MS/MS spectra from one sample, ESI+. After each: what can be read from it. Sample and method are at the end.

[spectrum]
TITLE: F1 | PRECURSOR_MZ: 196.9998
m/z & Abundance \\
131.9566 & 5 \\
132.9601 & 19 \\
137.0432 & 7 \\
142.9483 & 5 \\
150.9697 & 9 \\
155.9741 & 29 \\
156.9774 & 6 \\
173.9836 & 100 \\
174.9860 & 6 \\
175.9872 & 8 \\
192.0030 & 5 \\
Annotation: Likely inorganic or metal-containing ion. Retention time: 0.5 min.

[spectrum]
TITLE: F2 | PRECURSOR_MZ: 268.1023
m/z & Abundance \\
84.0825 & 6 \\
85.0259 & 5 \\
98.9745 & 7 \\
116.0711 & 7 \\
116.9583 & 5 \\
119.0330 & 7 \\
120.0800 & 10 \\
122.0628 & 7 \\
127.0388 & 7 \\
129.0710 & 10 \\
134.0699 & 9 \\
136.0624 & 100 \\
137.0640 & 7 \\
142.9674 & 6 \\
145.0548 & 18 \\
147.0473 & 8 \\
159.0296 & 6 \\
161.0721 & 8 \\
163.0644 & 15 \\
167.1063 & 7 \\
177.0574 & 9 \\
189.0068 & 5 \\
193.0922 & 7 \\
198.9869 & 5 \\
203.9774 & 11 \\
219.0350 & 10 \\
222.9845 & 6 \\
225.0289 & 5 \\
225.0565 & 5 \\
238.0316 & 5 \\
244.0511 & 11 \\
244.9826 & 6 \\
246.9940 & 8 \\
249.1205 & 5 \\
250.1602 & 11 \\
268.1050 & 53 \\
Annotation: No confident formula. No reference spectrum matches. Retention time: 0.6 min.

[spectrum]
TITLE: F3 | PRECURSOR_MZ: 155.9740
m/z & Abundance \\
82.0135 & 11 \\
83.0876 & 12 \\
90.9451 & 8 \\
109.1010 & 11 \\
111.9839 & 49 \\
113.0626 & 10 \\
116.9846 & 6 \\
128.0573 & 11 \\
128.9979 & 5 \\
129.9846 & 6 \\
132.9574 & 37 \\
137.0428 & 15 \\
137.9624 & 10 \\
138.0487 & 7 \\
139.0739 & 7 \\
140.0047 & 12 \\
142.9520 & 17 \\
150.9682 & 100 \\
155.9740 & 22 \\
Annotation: Likely inorganic or metal-containing ion. Retention time: 0.7 min.

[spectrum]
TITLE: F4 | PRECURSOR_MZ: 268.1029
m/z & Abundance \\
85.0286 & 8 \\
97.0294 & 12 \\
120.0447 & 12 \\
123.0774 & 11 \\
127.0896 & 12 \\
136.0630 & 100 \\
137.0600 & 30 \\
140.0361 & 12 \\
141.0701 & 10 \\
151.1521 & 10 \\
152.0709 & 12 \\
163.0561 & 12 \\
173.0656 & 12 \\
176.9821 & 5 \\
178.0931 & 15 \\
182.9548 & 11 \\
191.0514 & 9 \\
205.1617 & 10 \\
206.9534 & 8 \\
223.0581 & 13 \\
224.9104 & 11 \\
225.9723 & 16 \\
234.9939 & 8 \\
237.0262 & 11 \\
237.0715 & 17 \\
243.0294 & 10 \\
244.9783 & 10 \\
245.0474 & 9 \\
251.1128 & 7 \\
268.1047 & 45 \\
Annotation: Tentatively Adenosine, Nc1ncnc2c1ncn2C1OC(CO)C(O)C1O (C10H13N5O4, [M+H]+). This scan alone may not settle the call. Retention time: 0.7 min.
Chance of each structure for C10H13N5O4 [M+H]+: Adenosine, Nc1ncnc2c1ncn2C1OC(CO)C(O)C1O 0.59; none of these 0.41

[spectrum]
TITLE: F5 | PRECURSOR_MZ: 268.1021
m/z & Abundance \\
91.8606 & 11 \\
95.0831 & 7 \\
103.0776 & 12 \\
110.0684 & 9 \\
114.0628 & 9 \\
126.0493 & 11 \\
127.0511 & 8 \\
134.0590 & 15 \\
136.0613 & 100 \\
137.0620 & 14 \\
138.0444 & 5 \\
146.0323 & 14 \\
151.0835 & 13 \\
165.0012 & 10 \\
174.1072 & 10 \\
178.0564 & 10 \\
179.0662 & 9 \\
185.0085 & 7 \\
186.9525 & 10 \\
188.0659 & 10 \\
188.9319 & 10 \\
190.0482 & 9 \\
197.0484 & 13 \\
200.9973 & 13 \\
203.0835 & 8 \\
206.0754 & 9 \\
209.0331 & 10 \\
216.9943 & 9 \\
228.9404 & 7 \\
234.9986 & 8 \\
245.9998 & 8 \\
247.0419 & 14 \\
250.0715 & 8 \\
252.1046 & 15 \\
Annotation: Tentatively Adenosine, Nc1ncnc2c1ncn2C1OC(CO)C(O)C1O (C10H13N5O4, [M+H]+). This scan alone may not settle the call. Retention time: 0.7 min.
Chance of each structure for C10H13N5O4 [M+H]+: Adenosine, Nc1ncnc2c1ncn2C1OC(CO)C(O)C1O 0.54; none of these 0.46

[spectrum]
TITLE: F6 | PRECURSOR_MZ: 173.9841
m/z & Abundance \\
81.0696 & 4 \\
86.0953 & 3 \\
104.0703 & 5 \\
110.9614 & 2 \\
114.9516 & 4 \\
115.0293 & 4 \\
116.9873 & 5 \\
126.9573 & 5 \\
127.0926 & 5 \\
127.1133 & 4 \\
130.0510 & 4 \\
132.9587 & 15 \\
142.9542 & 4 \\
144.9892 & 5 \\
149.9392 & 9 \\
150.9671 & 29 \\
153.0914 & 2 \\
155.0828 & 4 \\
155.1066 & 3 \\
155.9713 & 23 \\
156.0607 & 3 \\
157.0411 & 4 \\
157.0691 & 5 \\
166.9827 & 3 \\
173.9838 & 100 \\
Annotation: Likely inorganic or metal-containing ion. This scan alone may not settle the call. Retention time: 0.7 min.

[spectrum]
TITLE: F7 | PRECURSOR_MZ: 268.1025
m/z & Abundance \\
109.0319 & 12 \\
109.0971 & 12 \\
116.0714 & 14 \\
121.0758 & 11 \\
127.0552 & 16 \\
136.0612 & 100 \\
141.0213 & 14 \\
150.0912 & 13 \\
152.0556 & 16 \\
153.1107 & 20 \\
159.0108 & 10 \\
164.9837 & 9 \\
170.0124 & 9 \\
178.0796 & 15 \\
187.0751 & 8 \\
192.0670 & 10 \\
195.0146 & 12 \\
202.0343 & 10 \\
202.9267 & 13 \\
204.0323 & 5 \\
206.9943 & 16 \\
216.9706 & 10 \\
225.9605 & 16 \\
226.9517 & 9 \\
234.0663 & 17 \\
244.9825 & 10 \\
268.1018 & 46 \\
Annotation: Losses from the precursor: C5H8O4 to 136.0612. Tentatively Adenosine, Nc1ncnc2c1ncn2C1OC(CO)C(O)C1O (C10H13N5O4, [M+H]+). This scan alone may not settle the call. Retention time: 0.7 min.
Chance of each structure for C10H13N5O4 [M+H]+: Adenosine, Nc1ncnc2c1ncn2C1OC(CO)C(O)C1O 0.63; none of these 0.37

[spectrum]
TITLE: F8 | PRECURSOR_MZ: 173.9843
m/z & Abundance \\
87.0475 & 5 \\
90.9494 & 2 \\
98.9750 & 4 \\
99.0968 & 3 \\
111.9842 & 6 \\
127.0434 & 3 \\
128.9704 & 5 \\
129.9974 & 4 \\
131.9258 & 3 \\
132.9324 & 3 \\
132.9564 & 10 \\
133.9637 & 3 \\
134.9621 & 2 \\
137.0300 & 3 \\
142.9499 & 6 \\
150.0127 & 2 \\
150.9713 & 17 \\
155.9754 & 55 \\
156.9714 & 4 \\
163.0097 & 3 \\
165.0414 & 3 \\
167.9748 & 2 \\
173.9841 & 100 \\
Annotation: Likely inorganic or metal-containing ion. Retention time: 0.7 min.

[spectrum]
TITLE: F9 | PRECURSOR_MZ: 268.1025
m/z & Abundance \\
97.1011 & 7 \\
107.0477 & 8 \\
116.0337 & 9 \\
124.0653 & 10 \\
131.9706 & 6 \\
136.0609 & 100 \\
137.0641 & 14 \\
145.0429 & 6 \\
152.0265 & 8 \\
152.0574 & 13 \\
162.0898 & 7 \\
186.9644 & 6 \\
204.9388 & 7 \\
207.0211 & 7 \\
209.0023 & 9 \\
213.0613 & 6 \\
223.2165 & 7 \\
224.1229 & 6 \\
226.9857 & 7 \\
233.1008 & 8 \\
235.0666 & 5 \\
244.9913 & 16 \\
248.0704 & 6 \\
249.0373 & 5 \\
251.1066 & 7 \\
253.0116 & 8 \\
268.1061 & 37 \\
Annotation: Losses from the precursor: C5H8O4 to 136.0609. Tentatively Adenosine, Nc1ncnc2c1ncn2C1OC(CO)C(O)C1O (C10H13N5O4, [M+H]+). This scan alone may not settle the call. Retention time: 0.8 min.
Chance of each structure for C10H13N5O4 [M+H]+: Adenosine, Nc1ncnc2c1ncn2C1OC(CO)C(O)C1O 0.65; none of these 0.35

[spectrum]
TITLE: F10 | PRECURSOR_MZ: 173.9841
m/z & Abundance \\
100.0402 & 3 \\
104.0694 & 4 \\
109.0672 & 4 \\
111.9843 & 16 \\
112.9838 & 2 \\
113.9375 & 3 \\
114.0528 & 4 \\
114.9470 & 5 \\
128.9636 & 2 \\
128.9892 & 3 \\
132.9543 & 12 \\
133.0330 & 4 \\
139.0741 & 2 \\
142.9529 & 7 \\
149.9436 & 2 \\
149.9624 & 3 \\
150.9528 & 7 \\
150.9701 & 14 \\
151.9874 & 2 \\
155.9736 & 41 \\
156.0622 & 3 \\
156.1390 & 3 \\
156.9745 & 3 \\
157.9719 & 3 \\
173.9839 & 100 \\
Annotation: Likely inorganic or metal-containing ion. Retention time: 0.8 min.

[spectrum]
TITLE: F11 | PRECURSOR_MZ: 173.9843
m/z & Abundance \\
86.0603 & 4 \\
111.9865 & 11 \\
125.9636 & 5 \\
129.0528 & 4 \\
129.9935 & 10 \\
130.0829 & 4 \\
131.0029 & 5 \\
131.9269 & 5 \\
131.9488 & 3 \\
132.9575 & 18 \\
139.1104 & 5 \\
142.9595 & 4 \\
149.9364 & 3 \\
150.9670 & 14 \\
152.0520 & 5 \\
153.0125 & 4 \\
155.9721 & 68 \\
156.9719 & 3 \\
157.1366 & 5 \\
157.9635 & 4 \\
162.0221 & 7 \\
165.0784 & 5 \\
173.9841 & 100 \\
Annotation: Likely inorganic or metal-containing ion. Retention time: 0.8 min.

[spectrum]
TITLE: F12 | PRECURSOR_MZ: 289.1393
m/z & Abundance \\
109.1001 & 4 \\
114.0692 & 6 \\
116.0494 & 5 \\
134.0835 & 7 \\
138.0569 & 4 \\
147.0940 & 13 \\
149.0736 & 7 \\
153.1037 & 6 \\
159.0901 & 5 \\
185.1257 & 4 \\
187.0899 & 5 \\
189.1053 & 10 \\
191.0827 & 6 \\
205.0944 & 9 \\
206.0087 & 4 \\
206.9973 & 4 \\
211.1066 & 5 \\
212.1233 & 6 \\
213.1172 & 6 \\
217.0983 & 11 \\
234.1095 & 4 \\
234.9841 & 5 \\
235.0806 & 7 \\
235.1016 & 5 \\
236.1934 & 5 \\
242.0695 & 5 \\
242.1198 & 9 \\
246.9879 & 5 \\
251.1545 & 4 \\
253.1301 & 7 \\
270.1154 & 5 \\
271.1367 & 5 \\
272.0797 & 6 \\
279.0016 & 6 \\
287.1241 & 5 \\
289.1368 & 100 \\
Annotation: Low-mass fragments fit 109.1001 C8H13+. No confident formula. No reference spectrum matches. Retention time: 0.8 min.

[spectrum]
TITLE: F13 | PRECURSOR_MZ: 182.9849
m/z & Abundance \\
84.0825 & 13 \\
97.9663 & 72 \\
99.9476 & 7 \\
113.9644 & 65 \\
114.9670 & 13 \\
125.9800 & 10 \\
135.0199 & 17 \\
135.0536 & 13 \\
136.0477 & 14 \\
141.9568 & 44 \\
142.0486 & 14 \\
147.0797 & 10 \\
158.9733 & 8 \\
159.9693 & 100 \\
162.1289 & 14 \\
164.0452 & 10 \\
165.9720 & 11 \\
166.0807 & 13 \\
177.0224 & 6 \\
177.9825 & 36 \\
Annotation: Likely inorganic or metal-containing ion. Retention time: 0.9 min.

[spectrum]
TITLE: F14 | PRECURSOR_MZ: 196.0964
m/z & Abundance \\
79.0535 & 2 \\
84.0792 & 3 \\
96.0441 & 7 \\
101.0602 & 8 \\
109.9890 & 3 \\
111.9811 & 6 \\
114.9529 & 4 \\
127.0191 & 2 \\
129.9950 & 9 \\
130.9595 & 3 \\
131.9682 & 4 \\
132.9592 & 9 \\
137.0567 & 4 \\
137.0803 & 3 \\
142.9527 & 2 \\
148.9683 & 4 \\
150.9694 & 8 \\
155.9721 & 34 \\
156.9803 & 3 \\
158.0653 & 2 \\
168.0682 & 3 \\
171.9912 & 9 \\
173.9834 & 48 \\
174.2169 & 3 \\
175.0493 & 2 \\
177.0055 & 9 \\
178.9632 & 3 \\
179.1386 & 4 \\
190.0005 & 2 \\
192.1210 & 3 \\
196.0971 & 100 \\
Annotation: Best ion formula, uncertain: C10H14NO3+. This scan alone may not settle the call. Retention time: 0.9 min.

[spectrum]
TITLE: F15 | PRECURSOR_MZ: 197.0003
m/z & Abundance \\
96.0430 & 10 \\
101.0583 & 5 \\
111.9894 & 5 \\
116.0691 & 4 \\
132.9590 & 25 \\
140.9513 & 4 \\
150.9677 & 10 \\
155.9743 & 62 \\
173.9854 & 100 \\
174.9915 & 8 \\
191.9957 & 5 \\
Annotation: Likely inorganic or metal-containing ion. Retention time: 0.9 min.

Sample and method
Sample origin: Mus musculus
Acquired on: Bruker impact HD (Q-TOF)
Preparation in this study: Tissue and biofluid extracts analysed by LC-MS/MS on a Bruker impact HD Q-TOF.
Time: embryonic day 17.5
Data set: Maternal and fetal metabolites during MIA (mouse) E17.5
